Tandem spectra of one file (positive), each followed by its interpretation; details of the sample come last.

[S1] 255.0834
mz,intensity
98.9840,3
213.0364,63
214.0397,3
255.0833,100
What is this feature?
[M+H]+ of C16H14OS; a weak lead is 2-Isopropylthioxanthone, CC(C)c1ccc2sc3ccccc3c(=O)c2c1 or something close to it. Estimated probability 0.63. CE 27.5.
Peaks: 255.0833 precursor; 213.0364 C13H9OS+ (C3H6 lost)
Candidates for C16H14OS [M+H]+, with the chance of each: 2-Isopropylthioxanthone, CC(C)c1ccc2sc3ccccc3c(=O)c2c1: 44%; 4-propan-2-ylthioxanthen-9-one, CC(C)c1cccc2c(=O)c3ccccc3sc12: 8%; Isopropylthioxanthone, CC(C)c1cccc2sc3ccccc3c(=O)c12: 3%; not listed: 45%

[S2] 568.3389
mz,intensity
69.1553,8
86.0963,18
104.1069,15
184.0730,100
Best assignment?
Likely the lipid LPC 22:6 (C30H50NO7P, [M+H]+). Estimated probability 0.84. CE 27.5.
Peaks: 104.1069 C5H14NO+; 86.0963 C5H12N+

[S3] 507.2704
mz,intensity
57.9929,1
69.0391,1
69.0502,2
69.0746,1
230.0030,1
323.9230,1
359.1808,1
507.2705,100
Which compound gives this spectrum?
Composition C29H40NaO6+; not identified further. This ion alone may not settle the call. CE 27.5.

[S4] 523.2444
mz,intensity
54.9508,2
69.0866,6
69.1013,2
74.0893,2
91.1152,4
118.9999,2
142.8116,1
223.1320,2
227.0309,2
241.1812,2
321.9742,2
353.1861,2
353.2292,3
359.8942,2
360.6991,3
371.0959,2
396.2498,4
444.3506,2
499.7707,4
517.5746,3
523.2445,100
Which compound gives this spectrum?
Composition C29H40KO6+; not identified further. This ion alone may not settle the call. CE 27.5.

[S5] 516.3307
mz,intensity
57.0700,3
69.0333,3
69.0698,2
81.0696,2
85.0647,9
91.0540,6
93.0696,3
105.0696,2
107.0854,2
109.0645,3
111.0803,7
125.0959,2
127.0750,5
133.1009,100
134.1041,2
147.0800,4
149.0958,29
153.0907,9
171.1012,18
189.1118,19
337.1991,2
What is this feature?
Tentative composition C30H46NO6+. This scan alone may not settle the call. Estimated probability 0.75. CE 27.5.
Peaks: 189.1118 C9H17O4+; 171.1012 C9H15O3+; 153.0907 C9H13O2+; 149.0958 C10H13O+; 133.1009 C10H13+; 127.0750 C7H11O2+; 111.0803 C7H11O+; 91.0540 C7H7+; 85.0647 C5H9O+

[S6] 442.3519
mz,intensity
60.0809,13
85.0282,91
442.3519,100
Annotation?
A weak lead: CAR 18:1;O, C25H47NO5, [M+H]+. Estimated probability 0.55. CE 27.5.
Peaks: 442.3519 precursor; 85.0282 C4H5O2+; 60.0809 C3H10N+

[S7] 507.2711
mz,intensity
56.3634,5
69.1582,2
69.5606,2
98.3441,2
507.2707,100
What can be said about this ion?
Composition C29H40NaO6+; not identified further. This ion alone may not settle the call. CE 27.5.

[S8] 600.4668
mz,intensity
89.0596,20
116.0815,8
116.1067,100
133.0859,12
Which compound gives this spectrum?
Tentative composition C30H66NO10+. Estimated probability 0.67. CE 27.5.
Peaks: 133.0859 C6H13O3+; 89.0596 C4H9O2+

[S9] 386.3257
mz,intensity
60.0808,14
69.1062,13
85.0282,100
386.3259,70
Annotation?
Composition C22H44NO4+; not identified further. Class: Fatty Acyls. Estimated probability 1.00. CE 27.5.
Peaks: 386.3259 precursor; 85.0282 C4H5O2+; 60.0808 C3H10N+

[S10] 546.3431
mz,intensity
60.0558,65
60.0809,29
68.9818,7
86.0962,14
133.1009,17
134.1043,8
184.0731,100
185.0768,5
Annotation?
Low-mass fragments fit 133.1009 C10H13+, 86.0962 C5H12N+, 60.0809 C3H10N+. No confident formula. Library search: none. CE 27.5.

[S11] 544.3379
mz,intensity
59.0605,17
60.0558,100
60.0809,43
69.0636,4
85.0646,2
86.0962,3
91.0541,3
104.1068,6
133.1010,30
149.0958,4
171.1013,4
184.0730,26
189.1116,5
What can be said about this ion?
Composition C28H51NO7P+; not identified further. This scan alone may not settle the call. CE 27.5.

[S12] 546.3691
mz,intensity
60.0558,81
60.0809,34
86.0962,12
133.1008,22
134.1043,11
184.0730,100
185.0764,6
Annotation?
Low-mass fragments fit 133.1008 C10H13+, 86.0962 C5H12N+, 60.0809 C3H10N+. No confident formula. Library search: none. CE 27.5.

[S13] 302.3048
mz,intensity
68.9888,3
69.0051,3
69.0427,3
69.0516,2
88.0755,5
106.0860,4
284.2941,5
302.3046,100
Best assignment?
Ion C18H40NO2+, likely [M+H]+ of C18H39NO2; structure open. Estimated probability 0.89. CE 27.5.
Peaks: 302.3046 precursor; 284.2941 C18H38NO+ (H2O lost); 106.0860 C4H12NO2+ (C14H28 lost); 88.0755 C4H10NO+
Candidates, with the chance of each: 2,2'-(Tetradecylimino)diethanol, CCCCCCCCCCCCCCN(CCO)CCO as [M+H]+: 16%; stearic acid, CCCCCCCCCCCCCCCCCC(=O)O as [M+NH4]+: 15%; not listed: 69%

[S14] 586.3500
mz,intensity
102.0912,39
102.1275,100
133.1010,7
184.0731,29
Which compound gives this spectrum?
Tentative composition C30H53NO8P+. This ion alone may not settle the call. Estimated probability 0.63. CE 27.5.
Peaks: 133.1010 C10H13+; 102.1275 C6H16N+; 102.0912 C5H12NO+

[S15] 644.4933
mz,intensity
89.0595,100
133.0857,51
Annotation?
Ion C32H70NO11+, likely [M+NH4]+ of C32H66O11; structure open. Class: Organooxygen compounds. Estimated probability 0.82. CE 27.5.
Peaks: 133.0857 C6H13O3+; 89.0595 C4H9O2+
Candidates for C32H66O11 [M+NH4]+, with the chance of each: CCCCCCCCCCCCOCCOCCOCCOCCOCCOCCOCCOCCOCCOCCO: 46%; CCCCCCCCCCCCC(O)COCCOCCOCCOCCOCCOCCOCCOCCOCCO: 3%; not listed: 51%

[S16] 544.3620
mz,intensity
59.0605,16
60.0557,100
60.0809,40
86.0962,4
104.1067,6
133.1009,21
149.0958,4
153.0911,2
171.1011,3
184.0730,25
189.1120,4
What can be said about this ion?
Low-mass fragments fit 133.1009 C10H13+, 104.1067 C5H14NO+, 60.0809 C3H10N+, 59.0605 C2H7N2+. No confident formula. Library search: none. CE 27.5.

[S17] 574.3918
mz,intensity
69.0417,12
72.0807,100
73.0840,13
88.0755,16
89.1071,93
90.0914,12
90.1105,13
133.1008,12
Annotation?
Low-mass fragments fit 133.1008 C10H13+, 90.0914 C4H12NO+, 89.1071 C4H13N2+, 88.0755 C4H10NO+, 72.0807 C4H10N+. No confident formula. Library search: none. CE 27.5.

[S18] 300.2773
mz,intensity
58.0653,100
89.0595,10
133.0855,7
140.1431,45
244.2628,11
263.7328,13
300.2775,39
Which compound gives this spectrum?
Low-mass fragments fit 89.0595 C4H9O2+, 58.0653 C3H8N+. No confident formula. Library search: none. CE 27.5.

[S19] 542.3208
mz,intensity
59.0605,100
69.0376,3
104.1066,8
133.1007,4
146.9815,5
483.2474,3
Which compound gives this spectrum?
Composition C26H50NNaO7P+; not identified further. This ion alone may not settle the call. Much of the strong signal is not assigned to this ion. CE 27.5.
